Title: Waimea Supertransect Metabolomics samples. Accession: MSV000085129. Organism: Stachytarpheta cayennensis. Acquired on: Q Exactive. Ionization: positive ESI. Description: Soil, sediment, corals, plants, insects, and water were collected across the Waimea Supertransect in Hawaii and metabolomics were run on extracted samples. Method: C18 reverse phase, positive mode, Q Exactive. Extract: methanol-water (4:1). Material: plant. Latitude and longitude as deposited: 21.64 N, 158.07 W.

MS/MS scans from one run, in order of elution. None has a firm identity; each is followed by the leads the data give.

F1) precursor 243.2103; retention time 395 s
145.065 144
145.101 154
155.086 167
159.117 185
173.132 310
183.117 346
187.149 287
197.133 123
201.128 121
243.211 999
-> Ion formula probably C18H27+. Confidence 0.57.
Assigned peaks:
145.101 C11H13+ (C7H14 lost)
159.117 C12H15+ (C6H12 lost)
173.132 C13H17+ (C5H10 lost)
187.149 C14H19+ (C4H8 lost)
243.211 precursor

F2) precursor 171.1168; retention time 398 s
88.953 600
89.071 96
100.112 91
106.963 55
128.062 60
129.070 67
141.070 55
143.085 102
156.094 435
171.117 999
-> The ion is C13H15+.

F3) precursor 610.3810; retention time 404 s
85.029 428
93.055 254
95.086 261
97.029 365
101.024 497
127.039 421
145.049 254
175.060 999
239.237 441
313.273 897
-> Ion formula probably C30H52N5O8+. The call may need more than this one scan. Confidence 0.61.
Assigned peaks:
85.029 C4H5O2+
93.055 C3H9O3+
95.086 C7H11+
97.029 C5H5O2+
101.024 C4H5O3+
127.039 C6H7O3+
145.049 C6H9O4+
175.060 C7H11O5+
239.237 C16H31O+

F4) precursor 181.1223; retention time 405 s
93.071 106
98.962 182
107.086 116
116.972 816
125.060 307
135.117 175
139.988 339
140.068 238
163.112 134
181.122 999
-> C11H17O2+; most likely C11H16O2 as [M+H]+. No structure assigned.

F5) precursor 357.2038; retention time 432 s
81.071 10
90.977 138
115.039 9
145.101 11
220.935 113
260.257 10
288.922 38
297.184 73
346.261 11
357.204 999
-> The ion is C20H30NaO4+. Another ion of the same compound would help confirm this.

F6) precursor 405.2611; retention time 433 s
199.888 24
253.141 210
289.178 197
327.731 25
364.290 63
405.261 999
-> Ion formula probably C22H38NaO5+. Confidence 0.85.
Assigned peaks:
253.141 C12H22NaO4+ (C10H16O lost)
289.178 C16H26NaO3+ (C6H12O2 lost)
405.261 precursor

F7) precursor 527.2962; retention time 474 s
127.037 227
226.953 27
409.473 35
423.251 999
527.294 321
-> Ion formula probably C29H44NaO7+. A better scan would help confirm this. Confidence 0.73.
Assigned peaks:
127.037 C4H8NaO3+
423.251 C25H36NaO4+ (C4H8O3 lost)
527.294 precursor
Ranked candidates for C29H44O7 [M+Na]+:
CC(O)CC(=O)OCC12CCC3C4(C)CCCC(C)(C)C4CCC3(C)C1CC(C1=CC(=O)OC1O)O2, p=27%
CC(=O)OCCOC1CC2C3CC=C4CC(OC(C)=O)CCC4(C)C3CCC2(C)C1C(C)OC(C)=O, p=6%
CC(O)CC(=O)OCC1(O)CCC2C3(C)CCCC(C)(C)C3CCC2(C)C1C=CC1=CC(=O)OC1O, p=5%
something else, p=62%

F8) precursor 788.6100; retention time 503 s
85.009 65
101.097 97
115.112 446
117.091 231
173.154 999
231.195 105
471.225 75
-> C40H86NO13+; most likely C40H82O13 as [M+NH4]+. No structure assigned. Class: Organooxygen compounds. Confidence 0.87.
Assigned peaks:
101.097 C6H13O+
115.112 C7H15O+
117.091 C6H13O2+
173.154 C10H21O2+
231.195 C13H27O3+
Ranked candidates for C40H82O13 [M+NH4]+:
CCCCOCC(C)OCC(C)OCC(C)OCC(C)OCC(C)OCC(C)OCC(C)OCC(C)OCC(C)OCC(C)OCC(C)OCC(C)O, p=49%
CCCCOC(C)COC(C)COC(C)COC(C)COC(C)COC(C)COC(C)COC(C)COC(C)COC(C)COC(C)COC(C)CO, p=15%
something else, p=36%

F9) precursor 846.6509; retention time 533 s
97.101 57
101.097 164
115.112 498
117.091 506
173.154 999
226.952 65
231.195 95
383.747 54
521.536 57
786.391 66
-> C43H92NO14+; most likely C43H88O14 as [M+NH4]+. No structure assigned. Class: Organooxygen compounds. Confidence 0.82.
Assigned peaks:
97.101 C7H13+
101.097 C6H13O+
115.112 C7H15O+
117.091 C6H13O2+
173.154 C10H21O2+
231.195 C13H27O3+
Ranked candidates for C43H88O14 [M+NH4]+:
CCCCOCC(C)OCC(C)OCC(C)OCC(C)OCC(C)OCC(C)OCC(C)OCC(C)OCC(C)OCC(C)OCC(C)OCC(C)OCC(C)O (in silico), p=17%
CCCCOC(C)COC(C)COC(C)COC(C)COC(C)COC(C)COC(C)COC(C)COC(C)COC(C)COC(C)COC(C)COC(C)CO, p=9%
something else, p=74%

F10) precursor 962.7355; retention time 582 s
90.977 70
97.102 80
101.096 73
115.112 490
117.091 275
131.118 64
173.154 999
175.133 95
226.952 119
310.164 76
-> Ion formula probably C49H104NO16+. Confidence 0.50.
Assigned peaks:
97.102 C7H13+
101.096 C6H13O+
115.112 C7H15O+
117.091 C6H13O2+
173.154 C10H21O2+
175.133 C9H19O3+
310.164 C16H24NO5+
Ranked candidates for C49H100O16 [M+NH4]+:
CCCCOCC(C)OCC(C)OCC(C)OCC(C)OCC(C)OCC(C)OCC(C)OCC(C)OCC(C)OCC(C)OCC(C)OCC(C)OCC(C)OCC(C)OCC(C)O (in silico), p=13%
something else, p=87%

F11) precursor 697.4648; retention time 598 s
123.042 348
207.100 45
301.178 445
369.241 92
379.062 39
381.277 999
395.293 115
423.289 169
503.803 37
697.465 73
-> Candidate ion formulas, none certain: C40H66NaO8+, score 0.29. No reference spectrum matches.

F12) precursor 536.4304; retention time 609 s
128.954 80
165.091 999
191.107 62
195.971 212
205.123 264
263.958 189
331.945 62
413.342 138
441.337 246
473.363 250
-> Ion formula probably C32H58NO5+. Confidence 0.83.
Assigned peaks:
165.091 C10H13O2+
191.107 C12H15O2+
205.123 C13H17O2+
441.337 C29H45O3+ (C3H13NO2 lost)
473.363 C30H49O4+ (C2H9NO lost)

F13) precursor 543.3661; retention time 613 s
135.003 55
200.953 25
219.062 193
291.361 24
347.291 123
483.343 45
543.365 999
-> Ion formula probably C31H52NaO6+.

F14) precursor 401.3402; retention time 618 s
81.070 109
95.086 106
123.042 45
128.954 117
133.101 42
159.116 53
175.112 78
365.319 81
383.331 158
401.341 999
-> Tentatively 7-Oxocholesterol, CC(C)CCCC(C)C1CCC2C3C(=O)C=C4CC(O)CCC4(C)C3CCC12C or a related isomer (C27H44O2, [M+H]+). Class: Steroids and steroid derivatives. Confidence 0.69.
Assigned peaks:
81.070 C6H9+
95.086 C7H11+
133.101 C10H13+
159.116 C12H15+
175.112 C12H15O+
383.331 C27H43O+ (H2O lost)
401.341 precursor
Ranked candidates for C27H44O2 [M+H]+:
7-Oxocholesterol, CC(C)CCCC(C)C1CCC2C3C(=O)C=C4CC(O)CCC4(C)C3CCC12C, p=36%
CC(C)CCCC(C)C1CCC2C1(C)CCC1C3(C)CCC(O)CC3=CC3OC312, p=7%
CC(C)CCCC(C)C1CCC2C3C(C=O)=C4CC(O)CCC4(C)C3CCC12C, p=6%
CC(C)CCCC(C)C1CCC2C3C=CC45OC4C(O)CCC5(C)C3CCC12C, p=5%
something else, p=46%
